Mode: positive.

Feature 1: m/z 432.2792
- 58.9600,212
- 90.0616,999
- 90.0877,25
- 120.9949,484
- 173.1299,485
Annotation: Tentative composition C18H42NO10+. A better scan would help confirm this. Some main peaks are unassigned, so the spectrum may be mixed. RT 3.6 min.

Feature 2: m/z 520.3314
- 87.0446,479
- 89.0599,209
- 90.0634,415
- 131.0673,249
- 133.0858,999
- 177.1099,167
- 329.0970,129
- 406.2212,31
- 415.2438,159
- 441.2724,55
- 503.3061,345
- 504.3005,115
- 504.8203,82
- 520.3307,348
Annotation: [M+NH4]+ of C22H46O12, probably undecaethylene glycol, OCCOCCOCCOCCOCCOCCOCCOCCOCCOCCOCCO. Class: Organooxygen compounds. A better scan would help confirm this. RT 3.7 min.
Peak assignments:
- 520.3307: precursor
- 504.3005: C21H46NO12+ (loss of CH4)
- 503.3061: C22H47O12+ (loss of NH3)
- 133.0858: C6H13O3+
- 89.0599: C4H9O2+
- 87.0446: C4H7O2+
Structure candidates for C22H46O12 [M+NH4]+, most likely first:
- undecaethylene glycol, OCCOCCOCCOCCOCCOCCOCCOCCOCCOCCOCCO: 0.90
- not listed: 0.10

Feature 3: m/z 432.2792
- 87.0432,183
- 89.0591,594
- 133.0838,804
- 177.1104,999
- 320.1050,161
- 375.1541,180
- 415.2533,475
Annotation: Tentative composition C18H42NO10+. A better scan would help confirm this. Some main peaks are unassigned, so the spectrum may be mixed. RT 3.5 min.

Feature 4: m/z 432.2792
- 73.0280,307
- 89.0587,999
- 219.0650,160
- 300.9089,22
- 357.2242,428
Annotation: Tentative composition C18H42NO10+. A better scan would help confirm this. RT 3.6 min.
Peak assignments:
- 89.0587: C4H9O2+
- 73.0280: C3H5O2+

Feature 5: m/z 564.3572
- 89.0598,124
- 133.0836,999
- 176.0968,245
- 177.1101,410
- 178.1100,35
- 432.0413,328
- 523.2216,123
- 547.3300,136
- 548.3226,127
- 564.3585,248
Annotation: Composition C24H54NO13+; not identified further. A better scan would help confirm this. Some main peaks are unassigned, so the spectrum may be mixed. RT 3.8 min.

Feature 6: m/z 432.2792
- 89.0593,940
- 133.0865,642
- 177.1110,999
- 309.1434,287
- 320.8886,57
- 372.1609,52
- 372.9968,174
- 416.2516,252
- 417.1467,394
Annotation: Tentatively Nonaethylene glycol, OCCOCCOCCOCCOCCOCCOCCOCCOCCO (C18H38O10, [M+NH4]+). Class: Organooxygen compounds. RT 3.8 min.
Peak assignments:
- 177.1110: C8H17O4+
- 133.0865: C6H13O3+
- 89.0593: C4H9O2+
Structure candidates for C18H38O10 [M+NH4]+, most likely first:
- Nonaethylene glycol, OCCOCCOCCOCCOCCOCCOCCOCCOCCO: 0.55
- not listed: 0.45

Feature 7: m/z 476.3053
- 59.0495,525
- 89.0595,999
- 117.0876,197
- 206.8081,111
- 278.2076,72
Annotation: Tentatively decaethylene glycol, OCCOCCOCCOCCOCCOCCOCCOCCOCCOCCO (C20H42O11, [M+NH4]+). RT 3.6 min.
Peak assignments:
- 89.0595: C4H9O2+
- 59.0495: C3H7O+
Structure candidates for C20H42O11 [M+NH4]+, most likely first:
- decaethylene glycol, OCCOCCOCCOCCOCCOCCOCCOCCOCCOCCO: 0.65
- not listed: 0.35

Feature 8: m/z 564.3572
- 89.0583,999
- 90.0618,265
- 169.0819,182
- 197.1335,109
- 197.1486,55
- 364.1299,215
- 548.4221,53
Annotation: Tentative composition C24H54NO13+. A better scan would help confirm this. RT 3.5 min.

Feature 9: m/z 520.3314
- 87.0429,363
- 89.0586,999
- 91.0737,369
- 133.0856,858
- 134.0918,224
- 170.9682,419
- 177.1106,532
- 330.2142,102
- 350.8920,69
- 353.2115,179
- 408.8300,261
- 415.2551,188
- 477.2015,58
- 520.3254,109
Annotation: Tentatively undecaethylene glycol, OCCOCCOCCOCCOCCOCCOCCOCCOCCOCCOCCO (C22H46O12, [M+NH4]+). Class: Organooxygen compounds. A better scan would help confirm this. RT 3.7 min.
Peak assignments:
- 415.2551: C18H39O10+
- 133.0856: C6H13O3+
- 89.0586: C4H9O2+
- 87.0429: C4H7O2+
Structure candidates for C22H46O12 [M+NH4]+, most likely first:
- undecaethylene glycol, OCCOCCOCCOCCOCCOCCOCCOCCOCCOCCOCCO: 0.61
- CCOC(O)COCCOCCOCCOCCOCCOCCOCCOCCOCCO: 0.03
- not listed: 0.36

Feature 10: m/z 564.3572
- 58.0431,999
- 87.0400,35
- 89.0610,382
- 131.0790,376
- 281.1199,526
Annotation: Composition C24H54NO13+; not identified further. A better scan would help confirm this. RT 3.6 min.

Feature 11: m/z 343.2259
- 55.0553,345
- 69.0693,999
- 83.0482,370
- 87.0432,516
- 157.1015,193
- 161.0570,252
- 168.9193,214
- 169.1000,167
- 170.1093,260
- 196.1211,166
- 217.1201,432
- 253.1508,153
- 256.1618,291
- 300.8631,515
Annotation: Composition C22H31O3+; not identified further. A better scan would help confirm this. RT 3.7 min.
Peak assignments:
- 170.1093: C13H14+•
- 169.1000: C13H13+
- 157.1015: C12H13+
- 87.0432: C4H7O2+
- 83.0482: C5H7O+
- 69.0693: C5H9+
Structure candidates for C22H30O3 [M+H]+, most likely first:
- megestrol, CC(=O)C1(O)CCC2C3C=C(C)C4=CC(=O)CCC4(C)C3CCC21C: 0.19
- not listed: 0.81

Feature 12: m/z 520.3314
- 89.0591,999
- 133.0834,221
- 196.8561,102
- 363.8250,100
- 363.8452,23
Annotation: Tentatively undecaethylene glycol, OCCOCCOCCOCCOCCOCCOCCOCCOCCOCCOCCO (C22H46O12, [M+NH4]+). Class: Organooxygen compounds. RT 3.6 min.
Peak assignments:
- 89.0591: C4H9O2+
Structure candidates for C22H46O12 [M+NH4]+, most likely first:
- undecaethylene glycol, OCCOCCOCCOCCOCCOCCOCCOCCOCCOCCOCCO: 0.65
- CCOC(O)COCCOCCOCCOCCOCCOCCOCCOCCOCCO: 0.04
- not listed: 0.31

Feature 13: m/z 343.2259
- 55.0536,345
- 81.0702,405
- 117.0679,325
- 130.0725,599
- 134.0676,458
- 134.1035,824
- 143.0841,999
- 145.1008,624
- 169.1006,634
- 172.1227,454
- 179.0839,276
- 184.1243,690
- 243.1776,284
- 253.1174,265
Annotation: Tentative composition C22H31O3+. RT 3.8 min.

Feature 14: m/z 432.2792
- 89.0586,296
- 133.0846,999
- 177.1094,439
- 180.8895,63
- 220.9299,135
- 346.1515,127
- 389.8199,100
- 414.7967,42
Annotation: Tentative composition C18H42NO10+. A better scan would help confirm this. RT 3.7 min.

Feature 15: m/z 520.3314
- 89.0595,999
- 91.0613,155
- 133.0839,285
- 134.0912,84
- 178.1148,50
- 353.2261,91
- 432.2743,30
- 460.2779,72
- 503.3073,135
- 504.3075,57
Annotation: [M+NH4]+ of C22H46O12, probably undecaethylene glycol, OCCOCCOCCOCCOCCOCCOCCOCCOCCOCCOCCO. A better scan would help confirm this. RT 3.6 min.
Peak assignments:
- 503.3073: C22H47O12+ (loss of NH3)
- 89.0595: C4H9O2+
Structure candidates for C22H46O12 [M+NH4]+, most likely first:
- undecaethylene glycol, OCCOCCOCCOCCOCCOCCOCCOCCOCCOCCOCCO: 0.81
- CCOC(O)COCCOCCOCCOCCOCCOCCOCCOCCOCCO: 0.06
- not listed: 0.13

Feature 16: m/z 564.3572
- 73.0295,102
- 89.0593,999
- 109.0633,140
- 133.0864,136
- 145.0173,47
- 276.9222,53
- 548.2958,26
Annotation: [M+NH4]+ of C24H50O13, probably dodecaethylene glycol, OCCOCCOCCOCCOCCOCCOCCOCCOCCOCCOCCOCCO. A better scan would help confirm this. RT 3.6 min.
Peak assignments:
- 133.0864: C6H13O3+
- 89.0593: C4H9O2+
Structure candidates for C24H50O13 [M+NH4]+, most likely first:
- dodecaethylene glycol, OCCOCCOCCOCCOCCOCCOCCOCCOCCOCCOCCOCCO: 0.78
- not listed: 0.22

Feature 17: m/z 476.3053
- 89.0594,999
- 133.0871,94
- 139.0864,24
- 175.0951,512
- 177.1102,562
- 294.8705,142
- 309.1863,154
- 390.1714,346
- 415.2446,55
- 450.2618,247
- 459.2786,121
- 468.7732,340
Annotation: [M+NH4]+ of C20H42O11, probably decaethylene glycol, OCCOCCOCCOCCOCCOCCOCCOCCOCCOCCO. Some main peaks are unassigned, so the spectrum may be mixed. RT 3.6 min.

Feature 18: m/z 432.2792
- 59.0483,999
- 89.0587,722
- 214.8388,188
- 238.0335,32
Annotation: Tentative composition C18H42NO10+. A better scan would help confirm this. RT 3.6 min.
Peak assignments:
- 89.0587: C4H9O2+
- 59.0483: C3H7O+

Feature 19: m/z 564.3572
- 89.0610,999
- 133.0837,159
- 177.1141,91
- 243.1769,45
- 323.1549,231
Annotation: Composition C24H54NO13+; not identified further. RT 3.8 min.

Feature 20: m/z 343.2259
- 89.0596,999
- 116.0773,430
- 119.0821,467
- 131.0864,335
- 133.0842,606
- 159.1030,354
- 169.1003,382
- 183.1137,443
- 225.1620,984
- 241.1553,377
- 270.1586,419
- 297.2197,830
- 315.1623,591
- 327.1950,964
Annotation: Composition C22H31O3+; not identified further. RT 3.8 min.

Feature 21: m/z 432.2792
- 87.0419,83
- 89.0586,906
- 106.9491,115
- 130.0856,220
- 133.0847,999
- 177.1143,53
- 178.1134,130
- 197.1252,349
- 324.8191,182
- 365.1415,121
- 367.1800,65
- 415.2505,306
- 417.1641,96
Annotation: Composition C18H42NO10+; not identified further. A better scan would help confirm this. RT 3.7 min.

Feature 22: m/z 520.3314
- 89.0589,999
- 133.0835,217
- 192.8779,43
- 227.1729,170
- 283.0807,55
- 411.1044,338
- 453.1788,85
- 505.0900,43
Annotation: [M+NH4]+ of C22H46O12, probably undecaethylene glycol, OCCOCCOCCOCCOCCOCCOCCOCCOCCOCCOCCO. RT 3.6 min.
Peak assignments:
- 89.0589: C4H9O2+
Structure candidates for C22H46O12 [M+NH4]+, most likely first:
- undecaethylene glycol, OCCOCCOCCOCCOCCOCCOCCOCCOCCOCCOCCO: 0.83
- not listed: 0.17

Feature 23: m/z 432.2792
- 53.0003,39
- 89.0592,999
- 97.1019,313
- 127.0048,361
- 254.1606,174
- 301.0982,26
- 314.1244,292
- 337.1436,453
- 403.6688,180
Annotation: Tentative composition C18H42NO10+. A better scan would help confirm this. RT 3.6 min.
Peak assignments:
- 254.1606: C10H24NO6+
- 97.1019: C7H13+
- 89.0592: C4H9O2+

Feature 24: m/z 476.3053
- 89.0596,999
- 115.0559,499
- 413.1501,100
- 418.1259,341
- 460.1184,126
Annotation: Tentatively decaethylene glycol, OCCOCCOCCOCCOCCOCCOCCOCCOCCOCCO (C20H42O11, [M+NH4]+). RT 3.6 min.
Peak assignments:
- 89.0596: C4H9O2+
Structure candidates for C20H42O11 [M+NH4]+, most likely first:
- decaethylene glycol, OCCOCCOCCOCCOCCOCCOCCOCCOCCOCCO: 0.65
- not listed: 0.35

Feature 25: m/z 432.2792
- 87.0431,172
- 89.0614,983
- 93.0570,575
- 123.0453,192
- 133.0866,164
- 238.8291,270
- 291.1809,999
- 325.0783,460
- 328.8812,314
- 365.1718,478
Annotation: Tentative composition C18H42NO10+. A better scan would help confirm this. Some main peaks are unassigned, so the spectrum may be mixed. RT 3.5 min.

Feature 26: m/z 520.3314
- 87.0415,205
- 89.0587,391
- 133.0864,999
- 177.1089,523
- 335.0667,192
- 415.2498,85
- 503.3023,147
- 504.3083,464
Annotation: Tentatively undecaethylene glycol, OCCOCCOCCOCCOCCOCCOCCOCCOCCOCCOCCO (C22H46O12, [M+NH4]+). Class: Organooxygen compounds. A better scan would help confirm this. RT 3.7 min.
Peak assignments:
- 503.3023: C22H47O12+ (loss of NH3)
- 133.0864: C6H13O3+
- 89.0587: C4H9O2+
Structure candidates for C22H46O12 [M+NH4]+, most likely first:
- undecaethylene glycol, OCCOCCOCCOCCOCCOCCOCCOCCOCCOCCOCCO: 0.61
- CCOC(O)COCCOCCOCCOCCOCCOCCOCCOCCOCCO: 0.03
- not listed: 0.36

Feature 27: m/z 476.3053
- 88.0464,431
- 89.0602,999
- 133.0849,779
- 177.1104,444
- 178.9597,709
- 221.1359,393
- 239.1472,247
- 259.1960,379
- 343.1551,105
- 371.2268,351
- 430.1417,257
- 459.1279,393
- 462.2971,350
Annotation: [M+NH4]+ of C20H42O11, probably decaethylene glycol, OCCOCCOCCOCCOCCOCCOCCOCCOCCOCCO. Some main peaks are unassigned, so the spectrum may be mixed. RT 3.7 min.

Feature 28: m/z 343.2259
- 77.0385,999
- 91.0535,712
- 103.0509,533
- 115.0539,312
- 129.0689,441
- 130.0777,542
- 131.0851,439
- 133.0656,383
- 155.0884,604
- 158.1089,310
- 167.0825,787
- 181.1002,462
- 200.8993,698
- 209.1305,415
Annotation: Tentative composition C22H31O3+. RT 3.8 min.
Peak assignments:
- 181.1002: C14H13+
- 158.1089: C12H14+•
- 133.0656: C9H9O+
- 131.0851: C10H11+
- 130.0777: C10H10+•
- 129.0689: C10H9+
- 115.0539: C9H7+
- 91.0535: C7H7+
- 77.0385: C6H5+

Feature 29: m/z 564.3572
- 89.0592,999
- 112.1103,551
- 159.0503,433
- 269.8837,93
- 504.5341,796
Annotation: Tentatively dodecaethylene glycol, OCCOCCOCCOCCOCCOCCOCCOCCOCCOCCOCCOCCO (C24H50O13, [M+NH4]+). RT 3.6 min.

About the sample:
Organism: Tolypocladium inflatum
Acquired on: 6545 Q-TOF LC/MS
Preparation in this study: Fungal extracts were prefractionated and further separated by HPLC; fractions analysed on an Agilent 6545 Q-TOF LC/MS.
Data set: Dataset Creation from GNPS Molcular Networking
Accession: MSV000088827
